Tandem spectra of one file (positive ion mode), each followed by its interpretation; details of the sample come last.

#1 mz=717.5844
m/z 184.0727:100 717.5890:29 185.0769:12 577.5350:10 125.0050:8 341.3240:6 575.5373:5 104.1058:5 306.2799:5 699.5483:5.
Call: Tentative composition C40H82N2O6P+. A better scan would help confirm this. RT = 743 s.
Fragment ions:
- 104.1058: C5H14NO+
- 184.0727: C5H15NO4P+
- 306.2799: C20H36NO+

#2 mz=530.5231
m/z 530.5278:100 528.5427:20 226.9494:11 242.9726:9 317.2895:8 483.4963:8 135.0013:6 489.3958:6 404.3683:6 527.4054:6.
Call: Tentative composition C34H69NNaO+. This ion alone may not settle the call. RT = 843 s

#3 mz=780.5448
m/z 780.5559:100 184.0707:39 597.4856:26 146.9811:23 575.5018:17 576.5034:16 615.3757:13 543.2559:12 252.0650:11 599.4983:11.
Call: Tentative composition C42H80NNaO8P+. This ion alone may not settle the call. RT = 785 s.
Fragment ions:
- 146.9811: C2H5NaO4P+
- 780.5559: precursor

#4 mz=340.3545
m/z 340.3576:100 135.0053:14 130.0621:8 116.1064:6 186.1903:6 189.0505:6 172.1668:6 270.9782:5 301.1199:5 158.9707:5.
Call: Tentative composition C22H46NO+. A better scan would help confirm this. RT = 833 s

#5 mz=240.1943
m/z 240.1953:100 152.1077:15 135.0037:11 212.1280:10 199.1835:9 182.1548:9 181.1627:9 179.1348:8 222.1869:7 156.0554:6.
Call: Tentative composition C14H26NO2+. A better scan would help confirm this. RT = 790 s

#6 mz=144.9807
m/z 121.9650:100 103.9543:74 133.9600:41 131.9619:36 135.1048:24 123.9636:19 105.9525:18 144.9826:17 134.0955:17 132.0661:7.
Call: Reads as inorganic or metal-containing ion. RT = 826 s

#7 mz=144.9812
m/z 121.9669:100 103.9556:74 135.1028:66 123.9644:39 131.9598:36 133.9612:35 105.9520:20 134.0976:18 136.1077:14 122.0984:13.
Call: Reads as inorganic or metal-containing ion. RT = 829 s

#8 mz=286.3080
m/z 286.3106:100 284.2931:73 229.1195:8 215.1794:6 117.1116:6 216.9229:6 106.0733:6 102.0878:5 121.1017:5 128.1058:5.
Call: Tentative composition C18H40NO+. A better scan would help confirm this. RT = 747 s

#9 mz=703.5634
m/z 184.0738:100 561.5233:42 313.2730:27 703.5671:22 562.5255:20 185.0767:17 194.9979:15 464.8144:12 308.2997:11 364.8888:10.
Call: Not annotated. RT = 762 s

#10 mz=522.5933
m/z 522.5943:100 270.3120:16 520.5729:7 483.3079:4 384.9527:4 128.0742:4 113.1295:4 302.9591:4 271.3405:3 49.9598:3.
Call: Tentative composition C36H76N+. A better scan would help confirm this. RT = 734 s

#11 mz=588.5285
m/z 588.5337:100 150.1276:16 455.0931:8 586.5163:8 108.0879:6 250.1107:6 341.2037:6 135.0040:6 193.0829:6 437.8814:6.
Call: Tentative composition C36H71NNaO3+. This ion alone may not settle the call. RT = 831 s

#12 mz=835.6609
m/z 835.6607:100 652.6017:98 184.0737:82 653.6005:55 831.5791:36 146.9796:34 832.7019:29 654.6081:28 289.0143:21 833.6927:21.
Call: Tentative composition C47H93N2NaO6P+. This ion alone may not settle the call. RT = 765 s

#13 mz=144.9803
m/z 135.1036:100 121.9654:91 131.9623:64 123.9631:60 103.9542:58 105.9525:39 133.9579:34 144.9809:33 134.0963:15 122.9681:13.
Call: Reads as inorganic or metal-containing ion. RT = 823 s

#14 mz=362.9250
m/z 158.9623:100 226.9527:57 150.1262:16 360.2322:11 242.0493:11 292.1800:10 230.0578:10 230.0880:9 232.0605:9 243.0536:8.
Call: Reads as inorganic or metal-containing ion. A better scan would help confirm this. RT = 869 s

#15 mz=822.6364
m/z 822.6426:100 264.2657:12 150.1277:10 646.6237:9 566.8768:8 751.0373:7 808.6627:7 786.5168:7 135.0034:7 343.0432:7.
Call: Tentative composition C46H89NNaO9+. This ion alone may not settle the call. RT = 840 s

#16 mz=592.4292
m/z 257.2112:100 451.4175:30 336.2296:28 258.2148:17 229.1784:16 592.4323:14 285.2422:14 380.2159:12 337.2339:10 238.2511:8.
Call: Ranked ion formulas (unconfirmed): C33H58N3O6+, score 0.10. RT = 788 s

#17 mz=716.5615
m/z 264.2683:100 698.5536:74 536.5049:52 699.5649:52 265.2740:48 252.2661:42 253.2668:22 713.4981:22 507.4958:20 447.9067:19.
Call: Tentatively the lipid PC O-32:2 (C40H78NO7P, [M+H]+). RT = 832 s.
Fragment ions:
- 252.2661: C17H34N+
- 264.2683: C18H34N+
- 507.4958: C37H63+
- 536.5049: C34H66NO3+ (loss of C6H13O4P)
- 698.5536: C40H77NO6P+ (loss of H2O)

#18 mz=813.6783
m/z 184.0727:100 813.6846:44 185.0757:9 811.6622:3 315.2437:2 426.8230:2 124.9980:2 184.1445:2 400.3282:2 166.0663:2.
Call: Ion C47H94N2O6P+, likely [M+H]+ of C47H93N2O6P; structure open. A better scan would help confirm this. RT = 743 s.
Fragment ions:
- 184.0727: C5H15NO4P+
- 813.6846: precursor

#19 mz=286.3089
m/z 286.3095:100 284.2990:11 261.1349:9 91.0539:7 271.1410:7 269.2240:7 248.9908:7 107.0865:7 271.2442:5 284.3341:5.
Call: Tentative composition C18H40NO+. A better scan would help confirm this. RT = 754 s

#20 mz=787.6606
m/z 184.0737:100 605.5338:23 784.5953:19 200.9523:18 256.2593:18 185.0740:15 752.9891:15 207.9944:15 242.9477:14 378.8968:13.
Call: Tentative composition C45H90N2O6P+. The selected precursor is its M+2 isotope peak. RT = 767 s

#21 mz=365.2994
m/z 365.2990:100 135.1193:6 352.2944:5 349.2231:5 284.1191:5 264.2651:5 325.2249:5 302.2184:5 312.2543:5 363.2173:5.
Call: Tentative composition C21H42NaO3+. This ion alone may not settle the call. RT = 741 s

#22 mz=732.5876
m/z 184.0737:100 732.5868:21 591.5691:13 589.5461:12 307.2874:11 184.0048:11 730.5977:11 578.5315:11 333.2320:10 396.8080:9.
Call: Tentative composition C41H83NO7P+. A better scan would help confirm this. RT = 745 s.
Fragment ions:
- 591.5691: C39H75O3+ (loss of C2H8NO4P)
- 732.5868: precursor

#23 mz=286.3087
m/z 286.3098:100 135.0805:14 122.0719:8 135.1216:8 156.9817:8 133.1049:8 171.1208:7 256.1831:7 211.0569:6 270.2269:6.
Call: Tentative composition C18H40NO+. A better scan would help confirm this. RT = 720 s

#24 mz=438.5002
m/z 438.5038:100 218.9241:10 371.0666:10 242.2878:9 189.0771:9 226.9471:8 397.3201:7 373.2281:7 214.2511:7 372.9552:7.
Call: Tentative composition C30H64N+. A better scan would help confirm this. RT = 868 s

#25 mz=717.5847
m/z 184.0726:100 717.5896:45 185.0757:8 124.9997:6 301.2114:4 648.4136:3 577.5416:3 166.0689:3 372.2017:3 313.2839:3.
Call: Ion C40H82N2O6P+, likely [M+H]+ of C40H81N2O6P; structure open. A better scan would help confirm this. RT = 741 s.
Fragment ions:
- 184.0726: C5H15NO4P+
- 717.5896: precursor

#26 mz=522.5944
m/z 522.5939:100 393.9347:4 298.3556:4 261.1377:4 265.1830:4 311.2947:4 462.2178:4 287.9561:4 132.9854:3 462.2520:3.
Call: Tentative composition C36H76N+. A better scan would help confirm this. RT = 732 s

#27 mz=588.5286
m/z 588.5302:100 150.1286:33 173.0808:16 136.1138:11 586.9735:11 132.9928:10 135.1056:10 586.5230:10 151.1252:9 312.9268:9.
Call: Tentative composition C36H71NNaO3+. This ion alone may not settle the call. RT = 828 s

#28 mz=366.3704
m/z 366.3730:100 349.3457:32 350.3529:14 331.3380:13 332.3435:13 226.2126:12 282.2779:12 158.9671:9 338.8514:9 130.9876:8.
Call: Ion formula C24H48NO+; adduct and structure open. A better scan would help confirm this. RT = 834 s

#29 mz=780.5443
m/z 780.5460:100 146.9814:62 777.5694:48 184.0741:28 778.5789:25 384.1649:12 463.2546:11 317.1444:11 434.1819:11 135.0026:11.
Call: Not annotated. RT = 799 s

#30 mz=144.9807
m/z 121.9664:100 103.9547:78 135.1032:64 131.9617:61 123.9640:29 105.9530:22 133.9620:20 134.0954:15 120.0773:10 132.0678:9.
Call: Reads as inorganic or metal-containing ion. RT = 836 s

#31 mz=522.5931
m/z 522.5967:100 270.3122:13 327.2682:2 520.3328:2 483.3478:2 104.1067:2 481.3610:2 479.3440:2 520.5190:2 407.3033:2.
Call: Tentative composition C36H76N+. A better scan would help confirm this. RT = 750 s

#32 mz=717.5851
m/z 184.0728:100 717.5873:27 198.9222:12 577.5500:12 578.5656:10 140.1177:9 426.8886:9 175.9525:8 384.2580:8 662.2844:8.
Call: Tentatively the lipid SM 35:1;O2 (C40H81N2O6P, [M+H]+). A better scan would help confirm this. RT = 728 s.
Fragment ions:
- 184.0728: C5H15NO4P+
- 717.5873: precursor

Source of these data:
Species: Fusobacterium periodonticum
MS platform: maXis
Material: biofilm extract
Project: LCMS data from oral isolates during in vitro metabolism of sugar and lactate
Keywords: oral bacteria
